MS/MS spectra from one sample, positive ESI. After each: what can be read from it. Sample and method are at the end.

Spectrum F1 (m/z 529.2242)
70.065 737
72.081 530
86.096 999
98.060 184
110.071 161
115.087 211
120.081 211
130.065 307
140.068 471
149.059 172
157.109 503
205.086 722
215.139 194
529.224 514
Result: Best ion formula, uncertain: C21H33N6O10+. The call may need more than this one scan. Estimated probability 0.61. RT = 160 s.
Structure candidates for C21H32N6O10 [M+H]+, most likely first: 12% CC(=O)NC(C)C(=O)NC(CC(=O)O)C(=O)N1CCCC1C(=O)NCC(=O)NC(CCC(N)=O)C(=O)O (in silico); 88% not listed
Fragment ions: 529.224 C21H33N6O10+ (precursor); 215.139 C10H19N2O3+; 205.086 C12H13O3+; 157.109 C6H13N4O+; 149.059 C9H9O2+; 130.065 C9H8N+; 120.081 C8H10N+; 115.087 C5H11N2O+; 110.071 C5H8N3+; 98.060 C5H8NO+; 86.096 C5H12N+; 72.081 C4H10N+; 70.065 C4H8N+

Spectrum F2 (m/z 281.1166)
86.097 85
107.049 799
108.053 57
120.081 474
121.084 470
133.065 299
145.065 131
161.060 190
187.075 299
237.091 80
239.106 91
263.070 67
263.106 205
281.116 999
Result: Mass differences fit H2O to 263.106, C2H2O to 239.106. Fragments with one fitting formula: 120.081 C8H10N+, 86.097 C5H12N+. Commonly read as 120.081 (phenylalanine immonium), though other structures fit. RT = 163 s

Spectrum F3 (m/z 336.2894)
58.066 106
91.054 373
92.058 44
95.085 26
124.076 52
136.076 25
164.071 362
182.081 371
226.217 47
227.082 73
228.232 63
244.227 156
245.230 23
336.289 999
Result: The ion is C21H38NO2+. RT = 167 s

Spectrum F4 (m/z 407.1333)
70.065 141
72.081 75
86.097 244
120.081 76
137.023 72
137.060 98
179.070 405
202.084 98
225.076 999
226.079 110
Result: Fragments with one fitting formula: 120.081 C8H10N+, 86.097 C5H12N+, 72.081 C4H10N+, 70.065 C4H8N+. Commonly read as 86.097 (leucine or isoleucine immonium), though other structures fit. RT = 163 s

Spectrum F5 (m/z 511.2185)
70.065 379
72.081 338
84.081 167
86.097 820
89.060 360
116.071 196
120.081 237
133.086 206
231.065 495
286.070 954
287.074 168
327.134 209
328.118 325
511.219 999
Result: Fragments with one fitting formula: 120.081 C8H10N+, 116.071 C5H10NO2+, 89.060 C4H9O2+, 86.097 C5H12N+, 84.081 C5H10N+, 72.081 C4H10N+, 70.065 C4H8N+. Commonly read as 120.081 (phenylalanine immonium), 89.060 (polyethylene glycol unit), 86.097 (leucine or isoleucine immonium), though other structures fit. RT = 162 s

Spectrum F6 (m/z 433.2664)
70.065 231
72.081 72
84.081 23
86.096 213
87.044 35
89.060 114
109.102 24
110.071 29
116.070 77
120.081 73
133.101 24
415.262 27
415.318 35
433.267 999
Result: Best ion formula, uncertain: C24H37N2O5+. A better scan would help confirm this. Estimated probability 0.70. RT = 166 s.
Fragment ions: 433.267 C24H37N2O5+ (precursor); 415.262 C24H35N2O4+; 133.101 C10H13+; 120.081 C8H10N+; 116.070 C5H10NO2+; 109.102 C8H13+; 87.044 C4H7O2+; 86.096 C5H12N+; 84.081 C5H10N+; 72.081 C4H10N+; 70.065 C4H8N+

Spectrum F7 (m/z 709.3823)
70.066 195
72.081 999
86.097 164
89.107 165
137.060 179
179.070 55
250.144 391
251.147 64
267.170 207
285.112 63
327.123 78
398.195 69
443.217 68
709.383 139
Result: Fragments with one fitting formula: 89.107 C4H13N2+, 86.097 C5H12N+, 72.081 C4H10N+, 70.066 C4H8N+. Commonly read as 86.097 (leucine or isoleucine immonium), 70.066 (proline immonium), though other structures fit. RT = 165 s

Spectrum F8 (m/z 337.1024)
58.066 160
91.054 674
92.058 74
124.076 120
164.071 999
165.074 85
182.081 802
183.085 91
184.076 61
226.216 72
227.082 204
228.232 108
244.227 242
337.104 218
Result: Best ion formula, uncertain: C18H18NaO5+. Another ion of the same compound would help confirm this. RT = 165 s

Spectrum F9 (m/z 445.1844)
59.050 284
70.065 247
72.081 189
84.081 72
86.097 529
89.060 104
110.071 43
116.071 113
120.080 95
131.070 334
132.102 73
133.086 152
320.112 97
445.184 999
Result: Fragments with one fitting formula: 120.080 C8H10N+, 116.071 C5H10NO2+, 89.060 C4H9O2+, 86.097 C5H12N+, 84.081 C5H10N+, 72.081 C4H10N+, 70.065 C4H8N+, 59.050 C3H7O+. Commonly read as 120.080 (phenylalanine immonium), 89.060 (polyethylene glycol unit), 86.097 (leucine or isoleucine immonium), though other structures fit. RT = 162 s

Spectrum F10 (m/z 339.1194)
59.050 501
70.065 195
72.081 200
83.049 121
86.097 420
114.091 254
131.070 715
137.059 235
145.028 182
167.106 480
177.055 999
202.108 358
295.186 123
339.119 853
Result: Fragments with one fitting formula: 86.097 C5H12N+, 72.081 C4H10N+, 70.065 C4H8N+, 59.050 C3H7O+. Commonly read as 86.097 (leucine or isoleucine immonium), 70.065 (proline immonium), though other structures fit. Ranked ion formulas (unconfirmed): C15H19N2O7+ (score 0.11, explains 96%). RT = 164 s

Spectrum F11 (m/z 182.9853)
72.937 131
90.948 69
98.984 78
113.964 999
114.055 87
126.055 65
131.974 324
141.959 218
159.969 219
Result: Likely inorganic or metal-containing ion. Estimated probability 0.80. RT = 164 s

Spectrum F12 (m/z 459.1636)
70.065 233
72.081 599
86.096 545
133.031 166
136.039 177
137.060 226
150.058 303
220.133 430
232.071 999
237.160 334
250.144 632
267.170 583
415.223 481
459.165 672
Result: Fragments with one fitting formula: 86.096 C5H12N+, 72.081 C4H10N+, 70.065 C4H8N+. Commonly read as 86.096 (leucine or isoleucine immonium), 70.065 (proline immonium), though other structures fit. RT = 163 s

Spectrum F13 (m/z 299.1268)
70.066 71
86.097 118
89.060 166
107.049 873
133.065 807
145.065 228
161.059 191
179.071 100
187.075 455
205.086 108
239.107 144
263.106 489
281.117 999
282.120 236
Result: Mass differences fit H2O to 281.117, 2 H2O to 263.106, C2H4O2 to 239.107. Fragments with one fitting formula: 89.060 C4H9O2+, 86.097 C5H12N+, 70.066 C4H8N+. Commonly read as 89.060 (polyethylene glycol unit), though other structures fit. Ranked ion formulas (unconfirmed): C13H20ClN4O2+ (score 0.12, explains 92%). RT = 164 s

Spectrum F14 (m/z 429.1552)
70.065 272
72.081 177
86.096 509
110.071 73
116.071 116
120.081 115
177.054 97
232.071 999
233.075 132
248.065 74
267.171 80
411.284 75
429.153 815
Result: Fragments with one fitting formula: 120.081 C8H10N+, 116.071 C5H10NO2+, 86.096 C5H12N+, 72.081 C4H10N+, 70.065 C4H8N+. Commonly read as 86.096 (leucine or isoleucine immonium), 70.065 (proline immonium), though other structures fit. RT = 165 s

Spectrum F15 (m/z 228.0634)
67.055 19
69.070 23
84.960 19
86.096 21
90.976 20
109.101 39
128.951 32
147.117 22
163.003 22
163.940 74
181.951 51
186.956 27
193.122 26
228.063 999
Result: Reads as iron adduct ion (FeC4H18N3O4+). Estimated probability 0.76. RT = 161 s

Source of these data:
Source: Mus musculus
Instrument: Q Exactive
Study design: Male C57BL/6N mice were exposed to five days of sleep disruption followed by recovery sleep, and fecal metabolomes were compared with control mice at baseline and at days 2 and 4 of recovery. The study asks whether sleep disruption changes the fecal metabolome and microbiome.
Strain: C57BL/6N
Method: C18 UHPLC, Q Exactive, positive mode
Material: feces
Project: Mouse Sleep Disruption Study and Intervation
Keywords: Sleep Disruption
MassIVE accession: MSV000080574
